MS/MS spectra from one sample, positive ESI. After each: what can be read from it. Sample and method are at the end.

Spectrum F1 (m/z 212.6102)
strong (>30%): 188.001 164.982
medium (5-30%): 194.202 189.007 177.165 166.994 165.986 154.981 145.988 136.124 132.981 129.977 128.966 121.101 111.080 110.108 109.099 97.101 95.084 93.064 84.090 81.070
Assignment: No formula scored well. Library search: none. It comes off at 6.8 min.

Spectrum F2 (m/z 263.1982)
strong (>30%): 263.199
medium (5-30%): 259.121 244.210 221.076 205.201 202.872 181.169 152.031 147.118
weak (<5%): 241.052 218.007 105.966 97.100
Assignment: Tentative composition C15H28NaO2+. A better scan would help confirm this. It comes off at 6.9 min.

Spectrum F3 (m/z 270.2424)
strong (>30%): 229.215 [C14H29O2+ (C2H3N lost)] 211.204 [C14H27O+ (C2H5NO lost)]
medium (5-30%): 247.225 230.218 212.208
weak (<5%): 103.074 95.085
Assignment: Tentative composition C16H32NO2+. It comes off at 7.0 min.

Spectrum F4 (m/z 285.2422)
strong (>30%): 257.210 [C15H29O3+ (C2H4 lost)]
medium (5-30%): 285.238 [precursor] 269.251 253.211 240.229 239.203 237.229 225.215 221.188 [C15H25O+ (C2H8O2 lost)] 219.210 [C16H27+ (CH6O3 lost)] 203.182 179.141 157.121 [C9H17O2+ (C8H16O lost)] 153.130 151.143 97.103 93.071
weak (<5%): 223.204 [C15H27O+ (C2H6O2 lost)] 155.111 133.097 125.135 87.081 [C5H11O+ (C12H22O2 lost)]
Assignment: Likely formula C17H32O3 ([M+H]+, ion C17H33O3+). It comes off at 6.9 min.

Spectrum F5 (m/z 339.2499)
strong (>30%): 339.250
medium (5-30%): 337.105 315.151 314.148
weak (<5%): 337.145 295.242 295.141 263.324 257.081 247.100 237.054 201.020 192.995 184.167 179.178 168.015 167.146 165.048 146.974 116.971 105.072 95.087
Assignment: Tentative composition C20H35O4+. A better scan would help confirm this. It comes off at 6.9 min.

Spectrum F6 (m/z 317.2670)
strong (>30%): 299.257 [C18H35O3+ (H2O lost)]
medium (5-30%): 317.269 [precursor] 315.267 315.140 300.264 243.230 [C15H31O2+ (C3H6O2 lost)] 229.060 225.223 208.212 207.211 [C15H27+ (C3H10O4 lost)] 151.148 [C11H19+ (C7H18O4 lost)] 137.134 129.072 125.135 123.116 [C9H15+ (C9H22O4 lost)] 111.118 109.102 [C8H13+] 97.099 95.085 [C7H11+]
weak (<5%): 271.129 263.238 [C18H31O+ (3 H2O lost)] 83.086 [C6H11+]
Assignment: Probably MG 15:0, C18H36O4, as [M+H]+. It comes off at 6.8 min.

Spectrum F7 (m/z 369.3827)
strong (>30%): 369.382 [precursor] 324.323 [C21H42NO+ (C2H7N lost)]
medium (5-30%): 325.327
weak (<5%): 367.279
Assignment: [M+H]+ of C23H48N2O; probably Stearamidopropyl dimethylamine, CCCCCCCCCCCCCCCCCC(=O)NCCCN(C)C or a near isomer. It comes off at 6.8 min.
Chance of each structure for C23H48N2O [M+H]+: Stearamidopropyl dimethylamine, CCCCCCCCCCCCCCCCCC(=O)NCCCN(C)C 80%; not listed 20%

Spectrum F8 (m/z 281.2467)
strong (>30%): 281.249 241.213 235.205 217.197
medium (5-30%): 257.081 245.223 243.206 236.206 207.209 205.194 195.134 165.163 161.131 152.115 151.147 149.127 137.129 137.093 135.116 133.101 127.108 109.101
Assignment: Mass differences fit C2H6O to 235.205. Low-mass fragments fit 165.163 C12H21+, 151.147 C11H19+, 109.101 C8H13+. No formula scored well. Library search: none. It comes off at 7.0 min.

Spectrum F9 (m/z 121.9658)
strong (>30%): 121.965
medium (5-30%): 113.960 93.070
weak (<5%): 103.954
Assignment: Likely inorganic or metal-containing ion. A better scan would help confirm this. It comes off at 6.9 min.

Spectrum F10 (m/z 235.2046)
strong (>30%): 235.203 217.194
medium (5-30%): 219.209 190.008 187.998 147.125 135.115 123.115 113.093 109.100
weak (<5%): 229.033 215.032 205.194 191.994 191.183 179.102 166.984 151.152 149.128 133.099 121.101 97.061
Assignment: The ion is C16H27O+. It comes off at 6.8 min.

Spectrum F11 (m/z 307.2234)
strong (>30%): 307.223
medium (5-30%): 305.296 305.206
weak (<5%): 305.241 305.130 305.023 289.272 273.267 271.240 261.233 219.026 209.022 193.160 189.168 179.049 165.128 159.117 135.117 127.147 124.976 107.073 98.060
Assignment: Low-mass fragments fit 127.147 C9H19+. No formula scored well. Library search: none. It comes off at 6.9 min.

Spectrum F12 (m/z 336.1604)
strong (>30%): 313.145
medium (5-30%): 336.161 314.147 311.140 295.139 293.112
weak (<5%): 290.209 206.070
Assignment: Likely metal adduct ion. It comes off at 6.9 min.

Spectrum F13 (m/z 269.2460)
strong (>30%): 269.246 [precursor] 251.236 [C17H31O+ (H2O lost)] 237.219 [C16H29O+ (CH4O lost)] 233.230 229.216 [C14H29O2+ (C3H4 lost)]
medium (5-30%): 248.229 247.224 238.218 234.230 219.210 [C16H27+ (CH6O2 lost)] 212.205 211.206 [C14H27O+ (C3H6O lost)] 163.148 137.138 125.132 [C9H17+ (C8H16O2 lost)] 121.101 [C9H13+ (C8H20O2 lost)] 115.075 [C6H11O2+ (C11H22 lost)] 111.082 109.101 [C8H13+ (C9H20O2 lost)] 95.087 93.068 89.060
Assignment: Tentative composition C17H33O2+. It comes off at 7.0 min.

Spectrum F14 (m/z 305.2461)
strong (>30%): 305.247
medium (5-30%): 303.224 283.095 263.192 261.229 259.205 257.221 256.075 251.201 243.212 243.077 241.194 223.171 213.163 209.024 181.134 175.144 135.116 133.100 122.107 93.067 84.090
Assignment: Tentative composition C20H33O2+. It comes off at 7.0 min.

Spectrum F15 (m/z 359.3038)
strong (>30%): 359.305 [precursor]
medium (5-30%): 300.277 299.273 [C22H35+ (CH4N2O lost)] 243.210 [C18H27+ (C5H12N2O lost)] 217.193 [C16H25+ (C7H14N2O lost)] 203.178 [C15H23+ (C8H16N2O lost)] 189.164 [C14H21+ (C9H18N2O lost)] 175.147 [C13H19+ (C10H20N2O lost)] 163.147 [C12H19+ (C11H20N2O lost)] 161.133 [C12H17+ (C11H22N2O lost)] 149.132 [C11H17+] 117.054 107.085 [C8H11+] 95.085 [C7H11+]
weak (<5%): 357.293 316.298 [C22H38N+ (HNCO lost)] 177.164 [C13H21+ (C10H18N2O lost)] 147.118 135.117 [C10H15+] 121.101 [C9H13+] 110.098 109.101 [C8H13+]
Assignment: Likely formula C23H38N2O ([M+H]+, ion C23H39N2O+). It comes off at 6.8 min.

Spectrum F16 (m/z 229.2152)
strong (>30%): 229.216 [precursor]
medium (5-30%): 103.075 [C5H11O2+ (C9H18 lost)]
weak (<5%): 211.203 [C14H27O+ (H2O lost)] 191.178 173.150 145.126 135.115 131.107 [C7H15O2+ (C7H14 lost)] 125.096 [C8H13O+ (C6H16O lost)] 117.092 [C6H13O2+ (C8H16 lost)] 111.120 101.059 [C5H9O2+ (C9H20 lost)] 99.080 [C6H11O+ (C8H18O lost)] 97.099 97.066 95.086 [C7H11+ (C7H18O2 lost)] 89.059 85.103
Assignment: Probably FA 14:0, C14H28O2, as [M+H]+. It comes off at 7.0 min.

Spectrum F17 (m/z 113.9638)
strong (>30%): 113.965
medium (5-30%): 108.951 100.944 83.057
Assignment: Likely inorganic or metal-containing ion. It comes off at 7.0 min.

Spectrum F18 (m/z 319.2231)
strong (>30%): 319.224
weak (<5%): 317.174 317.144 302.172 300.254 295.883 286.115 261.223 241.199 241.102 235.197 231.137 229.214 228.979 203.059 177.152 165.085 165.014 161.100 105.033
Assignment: The ion is C18H32NaO3+. Another ion of the same compound would help confirm this. It comes off at 6.9 min.

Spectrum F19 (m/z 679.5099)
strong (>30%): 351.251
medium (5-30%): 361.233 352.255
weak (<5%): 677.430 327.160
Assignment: A weak lead: MG 16:1, C19H36O4, [2M+Na]+. Another ion of the same compound would help confirm this. It comes off at 6.8 min.

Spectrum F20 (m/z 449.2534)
strong (>30%): 369.296 [C20H42NaO4+ (SO3 lost)]
medium (5-30%): 449.252 [precursor] 370.299
weak (<5%): 371.299
Assignment: [M+Na]+ of C20H42O7S; probably 2-[2-(2-tetradecoxyethoxy)ethoxy]ethyl hydrogen sulfate, CCCCCCCCCCCCCCOCCOCCOCCOS(=O)(=O)O or a near isomer. Class: Organic sulfuric acids and derivatives. It comes off at 6.9 min.
Chance of each structure for C20H42O7S [M+Na]+: 2-[2-(2-tetradecoxyethoxy)ethoxy]ethyl hydrogen sulfate, CCCCCCCCCCCCCCOCCOCCOCCOS(=O)(=O)O 79%; not listed 21%

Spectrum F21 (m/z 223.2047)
strong (>30%): 223.204 [precursor] 205.195 [C15H25+ (H2O lost)]
medium (5-30%): 200.970 149.134 137.131 [C10H17+ (C5H10O lost)] 123.117 [C9H15+ (C6H12O lost)] 121.098 95.087
weak (<5%): 201.019 178.124 163.148 [C12H19+ (C3H8O lost)] 159.963 159.942 155.103 141.956 138.987 135.115 [C10H15+ (C5H12O lost)] 111.116 [C8H15+ (C7H12O lost)] 109.097 107.086 [C8H11+ (C7H16O lost)] 98.065 97.064 [C6H9O+ (C9H18 lost)]
Assignment: Likely formula C15H26O ([M+H]+, ion C15H27O+). A better scan would help confirm this. It comes off at 6.9 min.

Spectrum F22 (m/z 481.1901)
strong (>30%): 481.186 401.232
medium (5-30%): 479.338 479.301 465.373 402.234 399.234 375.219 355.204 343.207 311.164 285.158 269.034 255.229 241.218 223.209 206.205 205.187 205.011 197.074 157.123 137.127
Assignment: Mass differences fit SO3 to 401.232. Low-mass fragments fit 157.123 C9H17O2+. No formula scored well. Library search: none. It comes off at 6.9 min.

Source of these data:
Sample origin: Homo sapiens
Mass spectrometer: maXis
Study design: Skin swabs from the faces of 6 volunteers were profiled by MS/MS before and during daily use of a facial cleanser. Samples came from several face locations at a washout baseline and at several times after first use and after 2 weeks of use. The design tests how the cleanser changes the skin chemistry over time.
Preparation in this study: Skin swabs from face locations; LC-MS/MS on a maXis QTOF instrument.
Material: facial skin swab
Time: day 14, 88 hours after use
Treatment: Colgate facial cleanser
Project: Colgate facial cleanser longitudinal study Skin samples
